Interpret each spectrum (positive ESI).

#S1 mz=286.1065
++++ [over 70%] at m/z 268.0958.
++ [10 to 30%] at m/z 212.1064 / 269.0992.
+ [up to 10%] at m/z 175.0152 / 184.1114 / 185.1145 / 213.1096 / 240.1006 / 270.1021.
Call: [M+H]+ of C16H15NO4, probably Coumarin 343, O=C(O)c1cc2cc3c4c(c2oc1=O)CCCN4CCC3. RT 5.0 min.
Chance of each structure for C16H15NO4 [M+H]+: Coumarin 343, O=C(O)c1cc2cc3c4c(c2oc1=O)CCCN4CCC3: 82%; not listed: 18%
Fragment ions: 268.0958 = C16H14NO3+; 212.1064 = C14H14NO+; 184.1114 = C13H14N+

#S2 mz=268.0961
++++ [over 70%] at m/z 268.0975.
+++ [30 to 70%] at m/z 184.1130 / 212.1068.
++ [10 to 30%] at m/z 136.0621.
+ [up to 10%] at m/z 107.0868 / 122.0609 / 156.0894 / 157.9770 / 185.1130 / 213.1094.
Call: Ion formula probably C16H14NO3+. RT 5.0 min.
Chance of each structure for C16H15NO4 [M+H-H2O]+: Coumarin 343, O=C(O)c1cc2cc3c4c(c2oc1=O)CCCN4CCC3: 30%; not listed: 70%
Fragment ions: 268.0975 = precursor; 212.1068 = C14H14NO+; 184.1130 = C13H14N+; 122.0609 = C7H8NO+

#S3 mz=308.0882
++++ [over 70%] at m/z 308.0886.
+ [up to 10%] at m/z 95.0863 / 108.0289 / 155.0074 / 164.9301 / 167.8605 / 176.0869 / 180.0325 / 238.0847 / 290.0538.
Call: Ion formula probably C16H15NNaO4+. This scan alone may not settle the call. RT 5.0 min.

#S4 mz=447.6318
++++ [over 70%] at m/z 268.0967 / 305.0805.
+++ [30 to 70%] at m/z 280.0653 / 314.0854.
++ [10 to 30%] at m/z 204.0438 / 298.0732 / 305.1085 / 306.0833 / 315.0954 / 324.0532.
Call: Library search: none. No formula scored well. RT 5.1 min.

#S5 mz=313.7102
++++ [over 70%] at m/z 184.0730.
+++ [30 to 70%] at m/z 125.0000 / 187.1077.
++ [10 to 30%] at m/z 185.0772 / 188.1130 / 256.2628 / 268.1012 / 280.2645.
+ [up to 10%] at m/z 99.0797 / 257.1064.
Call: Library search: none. No formula scored well. RT 5.2 min.

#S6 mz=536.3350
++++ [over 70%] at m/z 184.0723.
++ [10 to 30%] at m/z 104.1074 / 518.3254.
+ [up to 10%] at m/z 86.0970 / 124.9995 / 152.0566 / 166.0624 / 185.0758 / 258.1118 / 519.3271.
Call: Likely formula C26H50NO8P ([M+H]+, ion C26H51NO8P+). RT 5.2 min.
Fragment ions: 518.3254 = C26H49NO7P+; 124.9995 = C2H6O4P+; 104.1074 = C5H14NO+; 86.0970 = C5H12N+

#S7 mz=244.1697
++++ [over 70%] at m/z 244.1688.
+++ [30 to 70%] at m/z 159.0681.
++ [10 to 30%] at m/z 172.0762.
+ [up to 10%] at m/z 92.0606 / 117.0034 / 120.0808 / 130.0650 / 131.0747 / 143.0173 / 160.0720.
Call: Likely formula C16H21NO ([M+H]+, ion C16H22NO+). This scan alone may not settle the call. RT 5.2 min.
Chance of each structure for C16H21NO [M+H]+: HHQ, CCCCCCCc1cc(=O)c2ccccc2[nH]1: 22%; 2-(5-methylhexyl)-1H-quinolin-4-one, CC(C)CCCCc1cc(=O)c2ccccc2[nH]1: 19%; not listed: 59%
Fragment ions: 244.1688 = precursor; 172.0762 = C11H10NO+; 159.0681 = C10H9NO+•; 130.0650 = C9H8N+; 120.0808 = C8H10N+

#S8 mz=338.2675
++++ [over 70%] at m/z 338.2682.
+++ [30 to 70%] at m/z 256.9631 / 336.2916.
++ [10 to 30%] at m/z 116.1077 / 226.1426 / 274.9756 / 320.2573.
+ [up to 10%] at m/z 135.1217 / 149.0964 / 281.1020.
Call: Ion formula C20H36NO3+; adduct and structure open. This scan alone may not settle the call. RT 5.2 min.

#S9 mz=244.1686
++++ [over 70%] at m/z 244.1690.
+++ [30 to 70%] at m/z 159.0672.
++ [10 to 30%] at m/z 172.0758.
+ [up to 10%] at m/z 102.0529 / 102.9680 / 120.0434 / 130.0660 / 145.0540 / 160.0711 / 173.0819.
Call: Likely formula C16H21NO ([M+H]+, ion C16H22NO+). This scan alone may not settle the call. RT 5.3 min.
Chance of each structure for C16H21NO [M+H]+: HHQ, CCCCCCCc1cc(=O)c2ccccc2[nH]1: 13%; 2-(5-methylhexyl)-1H-quinolin-4-one, CC(C)CCCCc1cc(=O)c2ccccc2[nH]1: 12%; not listed: 75%
Fragment ions: 244.1690 = precursor; 172.0758 = C11H10NO+; 159.0672 = C10H9NO+•; 130.0660 = C9H8N+

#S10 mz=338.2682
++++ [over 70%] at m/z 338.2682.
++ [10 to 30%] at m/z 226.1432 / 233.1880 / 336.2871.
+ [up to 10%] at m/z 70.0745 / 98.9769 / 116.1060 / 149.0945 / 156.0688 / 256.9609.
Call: Ion formula probably C20H36NO3+. RT 5.3 min.

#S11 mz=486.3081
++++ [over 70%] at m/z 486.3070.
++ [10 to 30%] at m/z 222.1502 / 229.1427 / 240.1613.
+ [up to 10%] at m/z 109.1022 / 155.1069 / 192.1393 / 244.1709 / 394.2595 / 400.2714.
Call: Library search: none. No formula scored well. Fragments with one fitting formula: 155.1069 C9H15O2+. RT 5.3 min.

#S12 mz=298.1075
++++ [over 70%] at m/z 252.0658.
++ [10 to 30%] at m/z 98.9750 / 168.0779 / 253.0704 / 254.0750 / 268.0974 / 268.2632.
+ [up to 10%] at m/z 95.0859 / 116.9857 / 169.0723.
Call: Likely formula C17H15NO4 ([M+H]+, ion C17H16NO4+). RT 5.4 min.
Fragment ions: 268.0974 = C16H14NO3+; 252.0658 = C15H10NO3+; 168.0779 = C9H12O3+•; 95.0859 = C7H11+

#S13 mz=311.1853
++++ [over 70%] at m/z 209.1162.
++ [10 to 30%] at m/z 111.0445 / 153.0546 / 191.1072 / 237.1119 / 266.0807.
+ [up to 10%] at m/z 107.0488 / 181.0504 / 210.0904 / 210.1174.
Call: Likely formula C17H26O5 ([M+H]+, ion C17H27O5+). RT 5.4 min.
Fragment ions: 237.1119 = C13H17O4+; 209.1162 = C12H17O3+; 191.1072 = C12H15O2+; 181.0504 = C9H9O4+; 153.0546 = C8H9O3+; 111.0445 = C6H7O2+; 107.0488 = C7H7O+

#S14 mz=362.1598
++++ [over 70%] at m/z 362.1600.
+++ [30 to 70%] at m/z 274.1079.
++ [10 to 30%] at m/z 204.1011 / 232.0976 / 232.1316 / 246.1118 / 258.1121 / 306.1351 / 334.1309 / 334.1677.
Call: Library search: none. No formula scored well. RT 5.5 min.

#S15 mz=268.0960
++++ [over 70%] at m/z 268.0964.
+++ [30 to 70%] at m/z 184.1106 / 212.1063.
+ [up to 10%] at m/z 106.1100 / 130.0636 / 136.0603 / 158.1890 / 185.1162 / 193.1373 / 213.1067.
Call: Ion formula C16H14NO3+; adduct and structure open. This scan alone may not settle the call. RT 5.5 min.

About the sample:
MS platform: impact
Time: 72 h
Medium: Soothill artificial sputum medium
Run type: medium control
Setting: static 24-well plate, 37 C
Study: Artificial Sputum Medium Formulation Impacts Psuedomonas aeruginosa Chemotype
